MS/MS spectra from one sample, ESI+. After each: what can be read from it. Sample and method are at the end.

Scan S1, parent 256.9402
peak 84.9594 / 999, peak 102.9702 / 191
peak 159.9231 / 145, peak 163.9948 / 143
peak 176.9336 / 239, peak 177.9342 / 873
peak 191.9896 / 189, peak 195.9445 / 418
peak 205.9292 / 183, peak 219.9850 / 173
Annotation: Likely inorganic or metal-containing ion. Observed at 0.7 min.

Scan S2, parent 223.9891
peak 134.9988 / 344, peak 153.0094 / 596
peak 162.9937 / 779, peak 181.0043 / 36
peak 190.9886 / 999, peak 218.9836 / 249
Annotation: Likely calcium adduct ion: CaC10H4N2O2+. Observed at 0.7 min.

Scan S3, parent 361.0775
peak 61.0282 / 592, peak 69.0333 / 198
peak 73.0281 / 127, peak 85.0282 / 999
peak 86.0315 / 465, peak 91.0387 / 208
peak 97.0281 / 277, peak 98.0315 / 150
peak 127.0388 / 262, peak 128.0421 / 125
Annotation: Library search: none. No confident formula. Low-mass fragments fit 127.0388 C6H7O3+, 97.0281 C5H5O2+, 91.0387 C3H7O3+, 85.0282 C4H5O2+, 73.0281 C3H5O2+, 69.0333 C4H5O+, 61.0282 C2H5O2+. Observed at 0.8 min.

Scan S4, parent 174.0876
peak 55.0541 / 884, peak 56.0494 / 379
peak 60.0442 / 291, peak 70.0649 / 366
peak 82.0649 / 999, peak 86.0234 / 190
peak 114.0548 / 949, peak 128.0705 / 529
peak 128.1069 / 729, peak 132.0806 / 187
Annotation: Best ion formula, uncertain: C6H12N3O3+. Observed at 0.9 min.
Assigned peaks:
  55.0541 C4H7+
  56.0494 C3H6N+
  60.0442 C2H6NO+
  70.0649 C4H8N+
  82.0649 C5H8N+ loss of CH4N2O3
  86.0234 C3H4NO2+ loss of C3H8N2O
  114.0548 C5H8NO2+ loss of CH4N2O

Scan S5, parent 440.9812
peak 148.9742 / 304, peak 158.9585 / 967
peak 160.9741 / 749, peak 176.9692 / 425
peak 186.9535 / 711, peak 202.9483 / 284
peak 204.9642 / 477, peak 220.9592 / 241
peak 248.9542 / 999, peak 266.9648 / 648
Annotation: Likely inorganic or metal-containing ion. Observed at 0.9 min.

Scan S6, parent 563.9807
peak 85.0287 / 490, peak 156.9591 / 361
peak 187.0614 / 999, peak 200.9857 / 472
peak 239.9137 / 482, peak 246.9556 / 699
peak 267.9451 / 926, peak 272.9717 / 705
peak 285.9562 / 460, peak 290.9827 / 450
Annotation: Likely inorganic or metal-containing ion. Observed at 0.9 min.

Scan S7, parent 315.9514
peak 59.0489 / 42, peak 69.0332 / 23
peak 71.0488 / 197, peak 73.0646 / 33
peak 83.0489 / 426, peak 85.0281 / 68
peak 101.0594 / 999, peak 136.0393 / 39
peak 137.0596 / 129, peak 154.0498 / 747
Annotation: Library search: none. No confident formula. Low-mass fragments fit 101.0594 C5H9O2+, 85.0281 C4H5O2+, 83.0489 C5H7O+, 71.0488 C4H7O+. Observed at 0.9 min.

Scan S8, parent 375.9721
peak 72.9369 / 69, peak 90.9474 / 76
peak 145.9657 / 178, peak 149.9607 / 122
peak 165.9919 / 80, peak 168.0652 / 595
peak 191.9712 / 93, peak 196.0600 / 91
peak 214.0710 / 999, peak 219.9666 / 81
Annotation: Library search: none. No confident formula. Low-mass fragments fit 168.0652 C8H10NO3+. Observed at 1.0 min.

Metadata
Source: Piper
Mass spectrometer: Orbitrap ID-X
Preparation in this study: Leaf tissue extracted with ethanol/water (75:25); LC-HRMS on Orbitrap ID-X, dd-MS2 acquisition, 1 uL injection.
Material: leaf
Method: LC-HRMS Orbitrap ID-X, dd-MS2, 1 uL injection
Extract: ethanol/water 75:25
Study: Piper Plants LC-HRMS Screening
Keywords: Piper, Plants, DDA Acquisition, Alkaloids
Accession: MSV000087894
